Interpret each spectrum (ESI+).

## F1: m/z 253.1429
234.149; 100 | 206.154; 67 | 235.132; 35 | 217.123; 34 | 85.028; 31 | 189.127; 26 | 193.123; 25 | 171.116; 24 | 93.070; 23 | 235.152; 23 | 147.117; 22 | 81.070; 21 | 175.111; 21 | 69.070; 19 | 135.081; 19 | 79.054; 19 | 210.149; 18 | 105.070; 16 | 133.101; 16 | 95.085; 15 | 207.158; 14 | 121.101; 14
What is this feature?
Ion C14H21O4+, likely [M+H]+ of C14H20O4; structure open. (p = 0.82). RT 3.9 min.
Fragment ions: m/z 69.070 C5H9+ | m/z 79.054 C6H7+ | m/z 81.070 C6H9+ | m/z 85.028 C4H5O2+ | m/z 93.070 C7H9+ | m/z 95.085 C7H11+ | m/z 105.070 C8H9+ | m/z 121.101 C9H13+ | m/z 133.101 C10H13+ | m/z 135.081 C9H11O+ | m/z 147.117 C11H15+ | m/z 171.116 C13H15+ | m/z 175.111 C12H15O+ | m/z 189.127 C13H17O+ | m/z 193.123 C12H17O2+ | m/z 217.123 C14H17O2+ | m/z 235.132 C14H19O3+

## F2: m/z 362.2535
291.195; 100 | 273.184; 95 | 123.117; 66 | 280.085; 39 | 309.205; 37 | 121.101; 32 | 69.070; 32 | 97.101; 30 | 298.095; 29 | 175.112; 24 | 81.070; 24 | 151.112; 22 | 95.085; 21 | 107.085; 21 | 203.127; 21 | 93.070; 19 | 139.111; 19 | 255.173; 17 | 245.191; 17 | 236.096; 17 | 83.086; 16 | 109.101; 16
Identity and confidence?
Ion formula probably C18H36NO6+. (p = 0.59). RT 4.1 min.
Ranked candidates for C18H32O6 [M+NH4]+: delta14-9-PhytoF, CCC(O)C=CC(O)C1CC(O)C(CCCCCCCC(=O)O)O1: 0.19 | delta14-10-PhytoF, CCC(O)C=CC1OC(C(O)CCCCCCCC(=O)O)CC1O: 0.13 | FA 18:2+4O, CCC(O)C1CC(O)C(C=CC(O)CCCCCCCC(=O)O)O1: 0.05 | 2,3-dinor-TXB1, CCCCCC(O)C=CC1OC(O)CC(O)C1CCCCC(=O)O: 0.04 | something else: 0.59
Fragment ions: m/z 69.070 C5H9+ | m/z 81.070 C6H9+ | m/z 83.086 C6H11+ | m/z 93.070 C7H9+ | m/z 95.085 C7H11+ | m/z 97.101 C7H13+ | m/z 107.085 C8H11+ | m/z 109.101 C8H13+ | m/z 121.101 C9H13+ | m/z 123.117 C9H15+ | m/z 139.111 C9H15O+ | m/z 151.112 C10H15O+ | m/z 175.112 C12H15O+ | m/z 203.127 C10H19O4+ | m/z 245.191 C17H25O+ | m/z 273.184 C18H25O2+ | m/z 291.195 C18H27O3+ | m/z 309.205 C18H29O4+

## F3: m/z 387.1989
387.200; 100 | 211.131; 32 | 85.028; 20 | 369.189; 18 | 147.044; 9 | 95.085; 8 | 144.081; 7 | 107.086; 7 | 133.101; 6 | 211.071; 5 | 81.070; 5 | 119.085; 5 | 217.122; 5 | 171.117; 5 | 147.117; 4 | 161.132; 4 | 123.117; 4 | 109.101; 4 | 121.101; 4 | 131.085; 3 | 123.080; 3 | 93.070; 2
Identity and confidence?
Losses from the precursor: H2O to 369.189. Low-mass fragments fit 171.117 C13H15+, 161.132 C12H17+, 147.117 C11H15+, 144.081 C10H10N+, 133.101 C10H13+, 131.085 C10H11+, 123.117 C9H15+, 123.080 C8H11O+, 121.101 C9H13+, 119.085 C9H11+, 109.101 C8H13+, 107.086 C8H11+, 95.085 C7H11+, 93.070 C7H9+, 85.028 C4H5O2+, 81.070 C6H9+. No formula scored well. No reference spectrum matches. RT 4.0 min.

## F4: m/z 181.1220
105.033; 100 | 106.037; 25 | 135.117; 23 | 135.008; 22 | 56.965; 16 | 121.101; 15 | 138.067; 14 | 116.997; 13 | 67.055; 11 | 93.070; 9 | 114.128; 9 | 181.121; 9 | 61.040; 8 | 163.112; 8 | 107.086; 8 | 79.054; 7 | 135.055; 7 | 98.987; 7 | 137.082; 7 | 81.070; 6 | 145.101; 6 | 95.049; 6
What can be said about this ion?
Ion formula C11H17O2+; adduct and structure open. RT 3.8 min.

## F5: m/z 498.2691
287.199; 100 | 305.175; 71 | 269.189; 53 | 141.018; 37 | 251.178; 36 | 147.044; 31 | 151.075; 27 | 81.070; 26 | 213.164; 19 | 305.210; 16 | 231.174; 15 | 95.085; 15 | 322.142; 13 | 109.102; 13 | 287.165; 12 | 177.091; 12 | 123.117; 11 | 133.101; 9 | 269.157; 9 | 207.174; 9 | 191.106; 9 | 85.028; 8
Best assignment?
Ion C25H40NO9+, likely [M+NH4]+ of C25H36O9; structure open. Likely class: Steroids and steroid derivatives. (p = 0.88). RT 4.0 min.
Ranked candidates for C25H36O9 [M+NH4]+: 11-Oxo-androsterone glucuronide, CC12CC(=O)C3C(CCC4CC(OC5OC(C(=O)O)C(O)C(O)C5O)CCC43C)C1CCC2=O: 0.10 | something else: 0.90
Fragment ions: m/z 81.070 C6H9+ | m/z 85.028 C4H5O2+ | m/z 95.085 C7H11+ | m/z 109.102 C8H13+ | m/z 123.117 C9H15+ | m/z 133.101 C10H13+ | m/z 141.018 C6H5O4+ | m/z 147.044 C9H7O2+ | m/z 151.075 C9H11O2+ | m/z 177.091 C11H13O2+ | m/z 191.106 C12H15O2+ | m/z 207.174 C14H23O+ | m/z 213.164 C16H21+ | m/z 231.174 C16H23O+ | m/z 251.178 C19H23+ | m/z 269.189 C19H25O+ | m/z 287.165 C18H23O3+ | m/z 287.199 C19H27O2+ | m/z 305.175 C18H25O4+ | m/z 305.210 C19H29O3+ | m/z 322.142 C17H22O6+•

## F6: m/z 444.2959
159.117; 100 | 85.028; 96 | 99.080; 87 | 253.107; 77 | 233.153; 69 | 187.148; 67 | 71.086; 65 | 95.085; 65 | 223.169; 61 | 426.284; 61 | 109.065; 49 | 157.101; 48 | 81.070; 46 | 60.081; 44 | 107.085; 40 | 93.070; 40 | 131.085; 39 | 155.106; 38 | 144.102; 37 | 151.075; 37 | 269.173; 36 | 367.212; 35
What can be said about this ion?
Ion C23H42NO7+, likely [M+H]+ of C23H41NO7; structure open. Likely class: Fatty Acyls. (p = 0.78). RT 3.9 min.
Fragment ions: m/z 60.081 C3H10N+ | m/z 71.086 C5H11+ | m/z 81.070 C6H9+ | m/z 85.028 C4H5O2+ | m/z 93.070 C7H9+ | m/z 95.085 C7H11+ | m/z 99.080 C6H11O+ | m/z 107.085 C8H11+ | m/z 109.065 C7H9O+ | m/z 131.085 C10H11+ | m/z 144.102 C7H14NO2+ | m/z 151.075 C9H11O2+ | m/z 155.106 C9H15O2+ | m/z 157.101 C12H13+ | m/z 159.117 C12H15+ | m/z 187.148 C14H19+ | m/z 223.169 C14H23O2+ | m/z 233.153 C15H21O2+ | m/z 367.212 C20H31O6+ | m/z 426.284 C23H40NO6+

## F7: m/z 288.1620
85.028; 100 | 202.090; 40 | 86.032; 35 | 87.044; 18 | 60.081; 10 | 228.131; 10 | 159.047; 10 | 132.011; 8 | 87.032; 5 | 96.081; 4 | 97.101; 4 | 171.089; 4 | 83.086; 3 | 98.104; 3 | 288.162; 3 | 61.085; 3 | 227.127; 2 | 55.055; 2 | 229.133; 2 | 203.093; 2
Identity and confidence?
Low-mass fragments fit 87.044 C4H7O2+, 85.028 C4H5O2+, 60.081 C3H10N+. No formula scored well. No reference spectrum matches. RT 3.4 min.

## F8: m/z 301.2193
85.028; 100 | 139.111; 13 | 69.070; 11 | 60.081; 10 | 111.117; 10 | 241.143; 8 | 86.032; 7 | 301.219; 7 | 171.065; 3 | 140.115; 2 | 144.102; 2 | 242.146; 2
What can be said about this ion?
Low-mass fragments fit 111.117 C8H15+, 85.028 C4H5O2+, 69.070 C5H9+, 60.081 C3H10N+. No formula scored well. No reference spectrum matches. RT 3.7 min.

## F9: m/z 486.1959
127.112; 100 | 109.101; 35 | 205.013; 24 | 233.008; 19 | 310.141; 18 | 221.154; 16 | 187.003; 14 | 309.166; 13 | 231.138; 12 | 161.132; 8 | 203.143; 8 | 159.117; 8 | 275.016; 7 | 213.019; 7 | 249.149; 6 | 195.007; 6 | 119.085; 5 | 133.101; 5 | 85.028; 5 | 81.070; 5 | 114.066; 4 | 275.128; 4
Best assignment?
Tentative formulas, best first: C22H32NO11+ 0.81. If right, neutral C22H28O11, [M+NH4]+. Assuming C22H32NO11+: assigned ions: 275.128 C16H19O4+, 249.149 C15H21O3+, 231.138 C15H19O2+, 221.154 C14H21O2+, 203.143 C14H19O+, 161.132 C12H17+, 159.117 C12H15+, 133.101 C10H13+, 127.112 C8H15O+, 119.085 C9H11+, 109.101 C8H13+, 85.028 C4H5O2+, 81.070 C6H9+. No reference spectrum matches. RT 3.9 min.

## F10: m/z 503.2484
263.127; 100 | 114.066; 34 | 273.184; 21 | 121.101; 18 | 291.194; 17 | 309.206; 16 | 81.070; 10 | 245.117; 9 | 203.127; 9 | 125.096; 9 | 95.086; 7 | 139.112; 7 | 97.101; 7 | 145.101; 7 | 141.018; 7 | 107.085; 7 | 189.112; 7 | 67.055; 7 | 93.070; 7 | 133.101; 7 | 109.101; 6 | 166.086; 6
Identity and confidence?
Ion formula probably C24H39O11+. (p = 0.75). RT 3.7 min.
Fragment ions: m/z 67.055 C5H7+ | m/z 81.070 C6H9+ | m/z 93.070 C7H9+ | m/z 95.086 C7H11+ | m/z 97.101 C7H13+ | m/z 107.085 C8H11+ | m/z 109.101 C8H13+ | m/z 121.101 C9H13+ | m/z 125.096 C8H13O+ | m/z 133.101 C10H13+ | m/z 139.112 C9H15O+ | m/z 141.018 C6H5O4+ | m/z 145.101 C11H13+ | m/z 189.112 C9H17O4+ | m/z 203.127 C10H19O4+ | m/z 245.117 C15H17O3+ | m/z 263.127 C15H19O4+ | m/z 273.184 C18H25O2+ | m/z 291.194 C18H27O3+ | m/z 309.206 C18H29O4+

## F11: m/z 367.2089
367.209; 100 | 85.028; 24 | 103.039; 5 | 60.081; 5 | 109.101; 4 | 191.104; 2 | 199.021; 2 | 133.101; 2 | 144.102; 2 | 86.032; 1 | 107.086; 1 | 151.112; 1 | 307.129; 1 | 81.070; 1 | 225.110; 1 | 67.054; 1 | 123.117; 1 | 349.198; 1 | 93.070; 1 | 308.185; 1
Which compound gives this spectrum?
Ion C18H32NaO6+, likely [M+Na]+ of C18H32O6; structure open. Another ion of the same compound would help confirm this. (p = 0.74). RT 4.1 min.
Fragment ions: m/z 67.054 C5H7+ | m/z 81.070 C6H9+ | m/z 85.028 C4H5O2+ | m/z 103.039 C4H7O3+ | m/z 107.086 C8H11+ | m/z 109.101 C8H13+ | m/z 133.101 C10H13+ | m/z 151.112 C10H15O+ | m/z 191.104 C10H16NaO2+ | m/z 199.021 C6H8NaO6+ | m/z 225.110 C10H18NaO4+ | m/z 367.209 C18H32NaO6+ (precursor)

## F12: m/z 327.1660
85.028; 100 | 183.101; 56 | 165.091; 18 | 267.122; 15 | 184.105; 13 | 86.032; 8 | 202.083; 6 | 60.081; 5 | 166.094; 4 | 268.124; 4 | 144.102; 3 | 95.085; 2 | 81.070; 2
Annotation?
Low-mass fragments fit 85.028 C4H5O2+. Tentative formulas, best first: C14H23N4O5+ 0.19. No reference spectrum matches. RT 3.9 min.

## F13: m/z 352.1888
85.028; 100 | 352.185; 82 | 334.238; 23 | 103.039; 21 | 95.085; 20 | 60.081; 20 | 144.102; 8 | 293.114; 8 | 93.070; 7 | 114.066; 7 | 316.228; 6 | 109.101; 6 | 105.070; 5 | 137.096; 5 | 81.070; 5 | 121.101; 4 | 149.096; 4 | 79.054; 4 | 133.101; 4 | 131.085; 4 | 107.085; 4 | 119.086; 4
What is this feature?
Low-mass fragments fit 144.102 C7H14NO2+, 114.066 C4H8N3O+, 109.101 C8H13+, 105.070 C8H9+, 103.039 C4H7O3+, 95.085 C7H11+, 93.070 C7H9+, 85.028 C4H5O2+, 60.081 C3H10N+. Tentative formulas, best first: C22H26NO3+ 0.08. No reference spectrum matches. RT 3.7 min.

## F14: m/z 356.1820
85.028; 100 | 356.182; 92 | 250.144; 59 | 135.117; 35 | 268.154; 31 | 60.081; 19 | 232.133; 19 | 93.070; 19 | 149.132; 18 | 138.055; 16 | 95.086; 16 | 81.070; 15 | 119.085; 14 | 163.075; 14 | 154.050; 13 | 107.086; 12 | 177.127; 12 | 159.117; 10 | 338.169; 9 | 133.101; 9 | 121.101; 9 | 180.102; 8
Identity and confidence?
Tentative formulas, best first: C16H26N3O6+ 0.69; C14H31NO7P+ 0.30. If right, neutral C16H25N3O6, [M+H]+. Assuming C16H26N3O6+: peaks explained: 268.154 C14H22NO4+, 250.144 C14H20NO3+, 232.133 C14H18NO2+, 180.102 C10H14NO2+, 177.127 C12H17O+, 163.075 C10H11O2+, 159.117 C12H15+, 154.050 C7H8NO3+, 149.132 C11H17+, 138.055 C7H8NO2+, 135.117 C10H15+, 133.101 C10H13+, 121.101 C9H13+, 119.085 C9H11+, 107.086 C8H11+, 95.086 C7H11+, 93.070 C7H9+, 85.028 C4H5O2+, 81.070 C6H9+, 60.081 C3H10N+. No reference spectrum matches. RT 3.5 min.

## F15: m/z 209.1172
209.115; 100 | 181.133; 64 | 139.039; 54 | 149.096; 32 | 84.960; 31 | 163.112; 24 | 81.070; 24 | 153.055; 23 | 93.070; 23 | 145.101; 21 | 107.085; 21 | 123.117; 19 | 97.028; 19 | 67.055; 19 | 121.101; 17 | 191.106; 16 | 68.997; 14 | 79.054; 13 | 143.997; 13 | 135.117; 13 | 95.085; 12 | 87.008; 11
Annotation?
Losses from the precursor: CH2O2 to 163.112, C4H8 to 153.055, C2H4O2 to 149.096, CH2O2 + H2O to 145.101. Low-mass fragments fit 153.055 C8H9O3+, 149.096 C10H13O+, 145.101 C11H13+, 139.039 C7H7O3+, 135.117 C10H15+, 123.117 C9H15+, 121.101 C9H13+, 107.085 C8H11+, 97.028 C5H5O2+, 95.085 C7H11+, 93.070 C7H9+, 87.008 C3H3O3+, 81.070 C6H9+, 79.054 C6H7+, 67.055 C5H7+. No formula scored well. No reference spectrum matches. RT 4.1 min.

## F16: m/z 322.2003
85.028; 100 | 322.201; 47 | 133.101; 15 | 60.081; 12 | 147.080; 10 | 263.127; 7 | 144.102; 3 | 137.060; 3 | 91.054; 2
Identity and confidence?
Ion C18H28NO4+, likely [M+H]+ of C18H27NO4; structure open. Likely class: Fatty Acyls. (p = 0.81). RT 3.8 min.
Fragment ions: m/z 60.081 C3H10N+ | m/z 85.028 C4H5O2+ | m/z 133.101 C10H13+ | m/z 147.080 C10H11O+ | m/z 263.127 C15H19O4+ | m/z 322.201 C18H28NO4+ (precursor)

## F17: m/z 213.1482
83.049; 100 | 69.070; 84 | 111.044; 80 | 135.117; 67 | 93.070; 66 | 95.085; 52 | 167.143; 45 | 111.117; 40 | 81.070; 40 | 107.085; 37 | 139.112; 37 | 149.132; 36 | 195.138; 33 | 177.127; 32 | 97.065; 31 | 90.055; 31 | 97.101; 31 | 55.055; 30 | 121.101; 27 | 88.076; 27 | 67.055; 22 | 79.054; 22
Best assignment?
Ion C12H21O3+, likely [M+H]+ of C12H20O3; structure open. (p = 0.71). RT 3.8 min.
Ranked candidates for C12H20O3 [M+H]+: Dihydrojasmonic Acid, CCCCCC1C(=O)CCC1CC(=O)O: 0.46 | something else: 0.54
Fragment ions: m/z 55.055 C4H7+ | m/z 67.055 C5H7+ | m/z 69.070 C5H9+ | m/z 79.054 C6H7+ | m/z 81.070 C6H9+ | m/z 83.049 C5H7O+ | m/z 93.070 C7H9+ | m/z 95.085 C7H11+ | m/z 97.065 C6H9O+ | m/z 97.101 C7H13+ | m/z 107.085 C8H11+ | m/z 111.044 C6H7O2+ | m/z 111.117 C8H15+ | m/z 121.101 C9H13+ | m/z 135.117 C10H15+ | m/z 139.112 C9H15O+ | m/z 149.132 C11H17+ | m/z 167.143 C11H19O+ | m/z 177.127 C12H17O+ | m/z 195.138 C12H19O2+

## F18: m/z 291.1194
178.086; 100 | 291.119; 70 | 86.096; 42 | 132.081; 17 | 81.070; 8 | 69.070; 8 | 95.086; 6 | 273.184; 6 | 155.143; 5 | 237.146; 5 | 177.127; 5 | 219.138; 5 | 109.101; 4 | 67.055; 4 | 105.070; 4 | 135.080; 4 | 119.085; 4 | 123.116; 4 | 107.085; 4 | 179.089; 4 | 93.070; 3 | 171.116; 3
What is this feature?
Low-mass fragments fit 155.143 C10H19O+, 95.086 C7H11+, 86.096 C5H12N+, 81.070 C6H9+, 69.070 C5H9+. Tentative formulas, best first: C11H19N2O7+ 0.10. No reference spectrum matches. RT 3.7 min.

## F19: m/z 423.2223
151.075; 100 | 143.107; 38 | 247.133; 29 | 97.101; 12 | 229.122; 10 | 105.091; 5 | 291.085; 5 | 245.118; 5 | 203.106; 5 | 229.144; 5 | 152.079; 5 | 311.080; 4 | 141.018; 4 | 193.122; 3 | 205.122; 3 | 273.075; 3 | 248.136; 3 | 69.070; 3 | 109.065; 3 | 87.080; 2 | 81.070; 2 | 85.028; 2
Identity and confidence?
Low-mass fragments fit 143.107 C8H15O2+, 105.091 C5H13O2+, 97.101 C7H13+. No formula scored well. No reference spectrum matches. RT 3.6 min.

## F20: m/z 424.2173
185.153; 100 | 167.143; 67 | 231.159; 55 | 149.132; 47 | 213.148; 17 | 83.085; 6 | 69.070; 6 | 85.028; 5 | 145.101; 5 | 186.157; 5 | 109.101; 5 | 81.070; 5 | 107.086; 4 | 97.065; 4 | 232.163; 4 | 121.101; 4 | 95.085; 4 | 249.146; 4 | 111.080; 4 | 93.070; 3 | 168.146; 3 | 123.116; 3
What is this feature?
Ion C18H34NO10+, likely [M+NH4]+ of C18H30O10; structure open. (p = 0.76). RT 3.9 min.
Fragment ions: m/z 69.070 C5H9+ | m/z 81.070 C6H9+ | m/z 83.085 C6H11+ | m/z 85.028 C4H5O2+ | m/z 97.065 C6H9O+ | m/z 107.086 C8H11+ | m/z 109.101 C8H13+ | m/z 145.101 C11H13+ | m/z 149.132 C11H17+ | m/z 167.143 C11H19O+ | m/z 185.153 C11H21O2+ | m/z 213.148 C12H21O3+ | m/z 231.159 C12H23O4+

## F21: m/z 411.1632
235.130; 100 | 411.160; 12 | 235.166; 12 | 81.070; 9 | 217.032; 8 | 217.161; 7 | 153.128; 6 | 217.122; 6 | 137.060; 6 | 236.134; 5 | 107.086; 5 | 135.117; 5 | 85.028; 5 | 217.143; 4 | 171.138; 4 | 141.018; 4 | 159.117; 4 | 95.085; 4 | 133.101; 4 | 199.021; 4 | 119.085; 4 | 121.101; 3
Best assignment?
Ion C18H28NaO9+, likely [M+Na]+ of C18H28O9; structure open. (p = 0.90). RT 3.5 min.
Fragment ions: m/z 81.070 C6H9+ | m/z 85.028 C4H5O2+ | m/z 107.086 C8H11+ | m/z 135.117 C10H15+ | m/z 137.060 C8H9O2+ | m/z 141.018 C6H5O4+ | m/z 153.128 C10H17O+ | m/z 171.138 C10H19O2+ | m/z 217.032 C6H10NaO7+ | m/z 217.122 C14H17O2+ | m/z 217.143 C11H21O4+ | m/z 235.130 C12H20NaO3+ | m/z 235.166 C13H24NaO2+ | m/z 411.160 C18H28NaO9+ (precursor)

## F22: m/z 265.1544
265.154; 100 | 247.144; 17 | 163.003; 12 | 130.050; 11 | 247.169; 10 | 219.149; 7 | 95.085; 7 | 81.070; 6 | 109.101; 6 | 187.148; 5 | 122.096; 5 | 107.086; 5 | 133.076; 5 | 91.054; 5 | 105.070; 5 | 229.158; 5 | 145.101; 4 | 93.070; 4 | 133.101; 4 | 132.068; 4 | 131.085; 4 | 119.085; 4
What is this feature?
Ion formula probably C14H21N2O3+. (p = 0.85). RT 3.9 min.
Fragment ions: m/z 81.070 C6H9+ | m/z 91.054 C7H7+ | m/z 93.070 C7H9+ | m/z 95.085 C7H11+ | m/z 105.070 C8H9+ | m/z 107.086 C8H11+ | m/z 109.101 C8H13+ | m/z 119.085 C9H11+ | m/z 122.096 C8H12N+ | m/z 130.050 C5H8NO3+ | m/z 131.085 C10H11+ | m/z 132.068 C8H8N2+• | m/z 133.076 C8H9N2+ | m/z 133.101 C10H13+ | m/z 145.101 C11H13+ | m/z 219.149 C13H19N2O+ | m/z 247.144 C14H19N2O2+ | m/z 265.154 C14H21N2O3+ (precursor)

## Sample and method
Organism: Homo sapiens
Acquired on: Q Exactive
Run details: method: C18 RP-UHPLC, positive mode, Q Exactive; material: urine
Dataset: IIN - Seed Urine Data
